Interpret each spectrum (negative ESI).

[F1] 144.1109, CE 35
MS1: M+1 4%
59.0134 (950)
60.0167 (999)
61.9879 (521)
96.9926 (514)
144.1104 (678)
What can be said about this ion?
The ion is C8H15O2-. The selected precursor is its M+1 isotope peak. tR 22.2 min.

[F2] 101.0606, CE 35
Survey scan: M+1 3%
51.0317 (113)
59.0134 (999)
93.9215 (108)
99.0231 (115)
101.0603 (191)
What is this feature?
Neutral losses: C3H6 to 59.0134. Ion C5H9O2-, likely [M-H]- of C5H10O2; structure open. This scan alone may not settle the call. tR 22.2 min.

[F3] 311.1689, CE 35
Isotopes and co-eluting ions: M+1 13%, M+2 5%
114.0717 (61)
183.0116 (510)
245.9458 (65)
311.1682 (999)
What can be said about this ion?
Tentative composition C17H27O3S-. tR 22.2 min.
Chance of each structure for C17H28O3S [M-H]-: C11-LAS, CCCCCCC(CCCC)c1ccc(S(=O)(=O)O)cc1, p=18%; 4-undecan-3-ylbenzenesulfonic acid, CCCCCCCCC(CC)c1ccc(S(=O)(=O)O)cc1, p=6%; 4-undecylbenzenesulfonic acid, CCCCCCCCCCCc1ccc(S(=O)(=O)O)cc1, p=3%; something else, p=73%

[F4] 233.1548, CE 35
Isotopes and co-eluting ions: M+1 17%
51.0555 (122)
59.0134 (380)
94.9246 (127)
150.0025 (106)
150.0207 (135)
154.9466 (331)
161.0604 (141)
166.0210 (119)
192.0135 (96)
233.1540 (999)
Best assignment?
Tentative composition C15H21O2-. tR 22.2 min.

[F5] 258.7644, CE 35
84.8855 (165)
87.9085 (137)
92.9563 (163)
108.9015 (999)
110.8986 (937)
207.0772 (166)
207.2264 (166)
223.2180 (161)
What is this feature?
Reads as inorganic or metal-containing ion. tR 22.2 min.

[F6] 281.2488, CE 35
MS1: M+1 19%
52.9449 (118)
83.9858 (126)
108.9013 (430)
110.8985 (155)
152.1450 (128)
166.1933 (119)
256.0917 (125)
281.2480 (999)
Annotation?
Tentative composition C18H33O2-. tR 22.2 min.

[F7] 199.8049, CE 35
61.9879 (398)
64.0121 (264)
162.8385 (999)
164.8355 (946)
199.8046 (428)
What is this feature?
Reads as inorganic or metal-containing ion. This scan alone may not settle the call. tR 22.2 min.

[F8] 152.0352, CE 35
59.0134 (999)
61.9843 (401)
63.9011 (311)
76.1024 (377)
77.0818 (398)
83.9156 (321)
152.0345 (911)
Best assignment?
Tentative composition C7H6NO3-. tR 22.2 min.

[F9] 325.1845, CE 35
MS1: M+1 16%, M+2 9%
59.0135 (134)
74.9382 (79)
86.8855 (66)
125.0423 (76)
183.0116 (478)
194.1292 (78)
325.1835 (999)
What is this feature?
Ion C18H29O3S-, likely [M-H]- of C18H30O3S; structure open. This scan alone may not settle the call. tR 22.2 min.

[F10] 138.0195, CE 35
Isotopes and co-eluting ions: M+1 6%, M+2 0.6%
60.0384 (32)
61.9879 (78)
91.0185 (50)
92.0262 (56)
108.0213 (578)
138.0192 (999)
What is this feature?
The ion is C6H4NO3-. tR 22.3 min.

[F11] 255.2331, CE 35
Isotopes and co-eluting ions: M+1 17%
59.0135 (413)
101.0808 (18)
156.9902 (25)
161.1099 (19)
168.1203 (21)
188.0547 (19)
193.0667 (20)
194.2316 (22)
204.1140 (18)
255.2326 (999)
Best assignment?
Ion C16H31O2-, likely [M-H]- of C16H32O2; structure open. tR 22.3 min.
Chance of each structure for C16H32O2 [M-H]-: Tetradecyl acetate, CCCCCCCCCCCCCCOC(C)=O, p=9%; tetradecan-2-yl acetate, CCCCCCCCCCCCC(C)OC(C)=O, p=3%; something else, p=88%

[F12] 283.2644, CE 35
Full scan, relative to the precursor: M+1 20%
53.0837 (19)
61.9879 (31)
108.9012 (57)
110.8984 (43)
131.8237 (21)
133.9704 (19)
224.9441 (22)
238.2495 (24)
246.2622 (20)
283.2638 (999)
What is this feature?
Tentative composition C18H35O2-. tR 22.3 min.

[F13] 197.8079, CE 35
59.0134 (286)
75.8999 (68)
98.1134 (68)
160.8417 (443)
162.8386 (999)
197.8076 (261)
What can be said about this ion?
Reads as inorganic or metal-containing ion. tR 22.3 min.

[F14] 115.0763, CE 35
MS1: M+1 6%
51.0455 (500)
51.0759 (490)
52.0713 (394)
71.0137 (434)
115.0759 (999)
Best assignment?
Tentative composition C6H11O2-. This scan alone may not settle the call. tR 22.3 min.

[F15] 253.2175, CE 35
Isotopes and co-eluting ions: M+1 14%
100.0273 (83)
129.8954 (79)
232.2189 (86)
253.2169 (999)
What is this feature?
Tentative composition C16H29O2-. tR 22.3 min.

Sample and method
Organism or sample type: Vibrio cholerae
MS platform: Thermo Fusion Orbitrap
Run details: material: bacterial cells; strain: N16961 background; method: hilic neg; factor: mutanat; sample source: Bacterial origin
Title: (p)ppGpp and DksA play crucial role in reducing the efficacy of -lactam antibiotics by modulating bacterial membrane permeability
